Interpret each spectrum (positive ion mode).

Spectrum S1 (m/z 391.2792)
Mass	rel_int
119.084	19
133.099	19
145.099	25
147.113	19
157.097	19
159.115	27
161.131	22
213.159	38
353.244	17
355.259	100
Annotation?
Composition C24H39O4+; not identified further. Much of the strong signal is not assigned to this ion. RT = 7.1 min

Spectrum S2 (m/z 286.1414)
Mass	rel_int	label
115.054	26	C9H7+ (C8H13NO3 lost)
135.043	30	C8H7O2+ (C9H13NO lost)
143.048	29	C10H7O+ (C7H13NO2 lost)
159.042	9	C10H7O2+ (C7H13NO lost)
171.042	24	C11H7O2+ (C6H13NO lost)
172.045	5
173.058	9	C11H9O2+ (C6H11NO lost)
201.053	100	C12H9O3+ (C5H11N lost)
202.056	12
286.141	10	C17H20NO3+ (precursor)
What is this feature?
Ion formula probably C17H20NO3+. This scan alone may not settle the call. RT = 7.6 min

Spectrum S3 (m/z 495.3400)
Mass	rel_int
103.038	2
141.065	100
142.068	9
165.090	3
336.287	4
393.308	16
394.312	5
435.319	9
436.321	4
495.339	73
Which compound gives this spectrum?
Ion formula probably C30H48NaO4+. Another ion of the same compound would help confirm this. Much of the strong signal is not assigned to this ion. RT = 8.5 min

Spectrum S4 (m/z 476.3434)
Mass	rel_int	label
110.071	30	C5H8N3+
121.039	12	C6H5N2O+
139.048	42	C6H7N2O2+
141.063	13
156.074	13
165.089	77
430.338	99	C26H44N3O2+ (CH2O2 lost)
431.339	39
432.351	22
476.343	100	C27H46N3O4+ (precursor)
Identity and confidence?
Ion formula probably C27H46N3O4+. This scan alone may not settle the call. RT = 8.1 min

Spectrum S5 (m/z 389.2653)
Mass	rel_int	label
145.100	57	C11H13+
147.115	80	C11H15+
159.115	24	C12H15+
199.146	33	C15H19+ (C9H18O4 lost)
213.161	40
307.239	28	C23H31+ (CH6O4 lost)
325.250	100	C23H33O+ (CH2O2 + H2O lost)
326.253	27
335.235	23	C24H31O+ (3 H2O lost)
353.244	33	C24H33O2+ (2 H2O lost)
What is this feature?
Composition C24H37O4+; not identified further. This scan alone may not settle the call. RT = 8.1 min.
Ranked candidates for C24H36O4 [M+H]+: 3,12-Diketocholanic acid, CC(CCC(=O)O)C1CCC2C3CCC4CC(=O)CCC4(C)C3CC(=O)C12C (27%); CC(C=CC(=O)O)C1CCC2C3C(=O)CC4CC(O)CCC4(C)C3CCC12C (3%); not listed (70%)

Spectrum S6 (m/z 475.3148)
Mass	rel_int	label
121.038	13	C6H5N2O+
136.061	11	C4H10NO4+
139.049	100	C6H7N2O2+
140.053	9
141.064	8	C6H9N2O2+
165.090	62	C10H13O2+
166.091	10
415.291	7	C25H39N2O3+ (C2H4O2 lost)
430.340	13
475.311	46	C27H43N2O5+ (precursor)
Identity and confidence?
Ion formula probably C27H43N2O5+. This scan alone may not settle the call. RT = 8.1 min

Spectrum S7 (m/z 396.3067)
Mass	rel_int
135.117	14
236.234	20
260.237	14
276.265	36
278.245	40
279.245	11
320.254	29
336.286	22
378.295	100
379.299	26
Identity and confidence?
Ion formula probably C23H42NO4+. This scan alone may not settle the call. RT = 7.8 min

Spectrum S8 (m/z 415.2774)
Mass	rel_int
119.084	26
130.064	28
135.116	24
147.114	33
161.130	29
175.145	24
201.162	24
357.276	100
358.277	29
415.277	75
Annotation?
Likely ChenoDeoxyCholic acid, CC(CCC(=O)O)C1CCC2C3C(O)CC4CC(O)CCC4(C)C3CCC12C or a close isomer (C24H40O4, [M+Na]+). Likely class: Steroids and steroid derivatives. This scan alone may not settle the call. RT = 7.7 min.
Ranked candidates for C24H40O4 [M+Na]+: ChenoDeoxyCholic acid, CC(CCC(=O)O)C1CCC2C3C(O)CC4CC(O)CCC4(C)C3CCC12C (22%); Deoxycholic acid, CC(CCC(=O)O)C1CCC2C3CCC4CC(O)CCC4(C)C3CC(O)C12C (6%); Hyodeoxycholic acid, CC(CCC(=O)O)C1CCC2C3CC(O)C4CC(O)CCC4(C)C3CCC12C (3%); not listed (69%)

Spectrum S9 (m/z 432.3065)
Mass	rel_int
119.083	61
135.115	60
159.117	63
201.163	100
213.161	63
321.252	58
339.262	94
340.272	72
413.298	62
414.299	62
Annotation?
Composition C26H42NO4+; not identified further. Much of the strong signal is not assigned to this ion. RT = 7.2 min

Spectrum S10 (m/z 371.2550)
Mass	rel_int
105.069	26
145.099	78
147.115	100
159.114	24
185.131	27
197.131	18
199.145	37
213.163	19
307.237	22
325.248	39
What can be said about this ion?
Composition C24H35O3+; not identified further. RT = 7.9 min

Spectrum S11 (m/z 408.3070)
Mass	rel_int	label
114.054	15
132.064	85
142.085	25
308.255	15	C19H34NO2+ (C5H8O2 lost)
309.256	10	C23H33+ (CH9NO4 lost)
325.249	11	C23H33O+ (CH9NO3 lost)
348.286	42	C22H38NO2+ (C2H4O2 lost)
349.287	10
371.252	8
408.306	100	C24H42NO4+ (precursor)
What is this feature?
Ion formula probably C24H42NO4+. This scan alone may not settle the call. RT = 8.0 min

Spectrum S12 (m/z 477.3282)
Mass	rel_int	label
123.054	2
141.065	100	C6H9N2O2+
142.067	7
417.306	16	C25H41N2O3+ (C2H4O2 lost)
418.309	5
477.328	70	C27H45N2O5+ (precursor)
Best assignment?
Ion formula probably C27H45N2O5+. This scan alone may not settle the call. RT = 7.8 min

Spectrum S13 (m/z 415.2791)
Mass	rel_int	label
135.116	11
147.116	10	C11H15+
161.131	11
247.167	13
261.182	10
355.262	14
357.277	30
358.278	14
413.262	53
415.280	100	C24H40NaO4+ (precursor)
Best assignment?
Composition C24H40NaO4+; not identified further. Likely class: Steroids and steroid derivatives. Possibly formed in the source. RT = 8.4 min

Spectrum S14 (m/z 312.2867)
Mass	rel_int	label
93.069	6	C7H9+
212.236	24	C14H30N+ (C5H8O2 lost)
226.250	8
236.232	10
237.239	6
252.263	11
253.267	6
254.246	100	C16H32NO+ (C3H6O lost)
255.249	21
312.286	59	C19H38NO2+ (precursor)
Which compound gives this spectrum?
Likely formula C19H37NO2 ([M+H]+, ion C19H38NO2+). This scan alone may not settle the call. RT = 8.1 min

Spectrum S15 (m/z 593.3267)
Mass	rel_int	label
124.075	5	C7H10NO+
164.069	3
180.100	100
181.103	9
303.167	41
304.170	8
343.161	17	C14H23N4O6+
344.167	10	C23H22NO2+
468.242	7	C27H34NO6+ (C6H11N3 lost)
469.248	2
Best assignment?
Ion formula probably C33H45N4O6+. This scan alone may not settle the call. RT = 7.4 min.
Ranked candidates for C33H44N4O6 [M+H]+: Urobilinogen, CCC1=C(C)C(Cc2[nH]c(Cc3[nH]c(CC4NC(=O)C(C)=C4CC)c(C)c3CCC(=O)O)c(CCC(=O)O)c2C)NC1=O (21%); not listed (79%)

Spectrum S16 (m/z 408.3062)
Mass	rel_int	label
132.064	100
145.100	42	C11H13+
147.115	31	C11H15+
308.254	57
309.255	52	C23H33+ (CH9NO4 lost)
325.249	69	C23H33O+ (CH9NO3 lost)
348.285	41
355.260	41	C24H35O2+ (2 H2O + NH3 lost)
371.254	41
408.307	96	C24H42NO4+ (precursor)
Annotation?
Ion formula probably C24H42NO4+. This scan alone may not settle the call. RT = 7.9 min

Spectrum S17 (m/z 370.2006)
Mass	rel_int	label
119.084	23	C9H11+
132.010	54	C4H6NO2S+
145.100	31	C11H13+
159.116	31	C12H15+
199.146	29	C15H19+ (C4H13NO4S lost)
213.160	25
239.177	27	C18H23+ (CH9NO4S lost)
254.199	31
310.179	25
355.258	100
Which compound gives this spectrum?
Ion formula probably C19H32NO4S+. This scan alone may not settle the call. RT = 7.1 min

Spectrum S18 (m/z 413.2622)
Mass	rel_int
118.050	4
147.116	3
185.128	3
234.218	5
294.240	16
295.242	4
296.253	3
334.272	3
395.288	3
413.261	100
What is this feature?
Ion formula probably C24H38NaO4+. This scan alone may not settle the call. RT = 7.5 min

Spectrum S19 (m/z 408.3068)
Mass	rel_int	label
132.064	88
142.085	28
308.255	17	C19H34NO2+ (C5H8O2 lost)
309.256	15	C23H33+ (CH9NO4 lost)
325.248	15
348.286	48	C22H38NO2+ (C2H4O2 lost)
349.289	9
355.259	11	C24H35O2+ (2 H2O + NH3 lost)
371.254	11
408.306	100	C24H42NO4+ (precursor)
Annotation?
Ion formula probably C24H42NO4+. This scan alone may not settle the call. RT = 8.0 min

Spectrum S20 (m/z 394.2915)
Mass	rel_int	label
107.083	15
118.049	100	C4H8NO3+
135.115	15	C10H15+
145.099	27
236.234	34
294.241	33	C18H32NO2+ (C5H8O2 lost)
336.249	22	C20H34NO3+ (C3H6O lost)
348.288	16	C22H38NO2+ (CH2O2 lost)
378.295	19
394.290	64	C23H40NO4+ (precursor)
Best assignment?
Ion formula probably C23H40NO4+. This scan alone may not settle the call. RT = 8.2 min

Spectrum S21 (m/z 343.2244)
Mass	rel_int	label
128.061	51
129.069	65	C10H9+
131.087	62	C10H11+
143.085	100	C11H11+
145.100	67	C11H13+ (C11H18O3 lost)
147.115	51
157.101	75	C12H13+ (C10H18O3 lost)
169.099	68	C13H13+ (C9H18O3 lost)
171.115	50	C13H15+ (C9H16O3 lost)
187.146	54
Which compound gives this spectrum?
Likely formula C22H30O3 ([M+H]+, ion C22H31O3+). RT = 8.6 min

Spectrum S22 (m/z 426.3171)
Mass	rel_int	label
132.064	3
136.112	2
248.234	22	C17H30N+ (C7H14O5 lost)
249.237	5
290.245	4
308.256	100	C19H34NO2+ (C5H10O3 lost)
309.259	22
310.262	3
408.306	2
What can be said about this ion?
Ion formula probably C24H44NO5+. This scan alone may not settle the call. RT = 7.5 min

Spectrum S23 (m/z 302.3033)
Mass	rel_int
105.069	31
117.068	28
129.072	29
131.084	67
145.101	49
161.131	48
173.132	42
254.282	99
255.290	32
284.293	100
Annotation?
Ion formula probably C18H40NO2+. RT = 8.7 min

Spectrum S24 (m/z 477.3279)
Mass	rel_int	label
123.054	3
141.065	100	C6H9N2O2+
142.068	6
417.307	17	C25H41N2O3+ (C2H4O2 lost)
418.310	5
477.328	67	C27H45N2O5+ (precursor)
Identity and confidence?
Ion formula probably C27H45N2O5+. This scan alone may not settle the call. RT = 7.7 min

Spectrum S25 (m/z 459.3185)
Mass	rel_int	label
95.059	2
141.065	100	C6H9N2O2+
142.068	6
459.318	52	C27H43N2O4+ (precursor)
What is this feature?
Ion formula probably C27H43N2O4+. This scan alone may not settle the call. RT = 8.2 min

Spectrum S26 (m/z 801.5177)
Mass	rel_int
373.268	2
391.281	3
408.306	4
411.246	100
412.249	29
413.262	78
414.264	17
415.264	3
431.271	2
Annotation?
Ion formula probably C48H72NaO8+. The selected precursor is its M+2 isotope peak. RT = 7.9 min

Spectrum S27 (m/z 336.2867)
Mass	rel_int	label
107.083	5
109.100	6	C8H13+
134.093	4
135.114	9
236.234	16
276.265	12
278.245	54	C18H32NO+ (C3H6O lost)
279.248	9
334.232	4
336.286	100	C21H38NO2+ (precursor)
What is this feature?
Ion formula probably C21H38NO2+. This scan alone may not settle the call. RT = 7.9 min

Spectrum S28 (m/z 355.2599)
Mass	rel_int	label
107.084	44	C8H11+
133.100	62	C10H13+
145.100	100	C11H13+
147.115	72
149.130	49
161.131	39	C12H17+ (C12H18O2 lost)
199.146	45	C15H19+ (C9H16O2 lost)
201.162	53	C15H21+ (C9H14O2 lost)
309.253	80
355.260	48	C24H35O2+ (precursor)
What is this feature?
Likely formula C24H38O4 ([M+H-2H2O]+, ion C24H35O2+). Likely class: Steroids and steroid derivatives. This scan alone may not settle the call. RT = 7.8 min.
Ranked candidates for C24H38O4 [M+H-2H2O]+: 12-Ketolithocholic acid, CC(CCC(=O)O)C1CCC2C3CCC4CC(O)CCC4(C)C3CC(=O)C12C (36%); not listed (64%)

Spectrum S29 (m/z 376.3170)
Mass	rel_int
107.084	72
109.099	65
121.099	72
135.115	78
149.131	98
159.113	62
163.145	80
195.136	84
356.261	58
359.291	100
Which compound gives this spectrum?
Ion formula probably C24H42NO2+. This scan alone may not settle the call. Much of the strong signal is not assigned to this ion. RT = 7.3 min

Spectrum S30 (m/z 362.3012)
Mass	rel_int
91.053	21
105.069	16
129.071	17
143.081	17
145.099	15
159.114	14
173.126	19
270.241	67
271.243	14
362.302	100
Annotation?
Ion formula probably C23H40NO2+. This scan alone may not settle the call. RT = 7.2 min

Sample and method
The study covers: Homo sapiens, Rattus norvegicus
Instrument: maXis
Preparation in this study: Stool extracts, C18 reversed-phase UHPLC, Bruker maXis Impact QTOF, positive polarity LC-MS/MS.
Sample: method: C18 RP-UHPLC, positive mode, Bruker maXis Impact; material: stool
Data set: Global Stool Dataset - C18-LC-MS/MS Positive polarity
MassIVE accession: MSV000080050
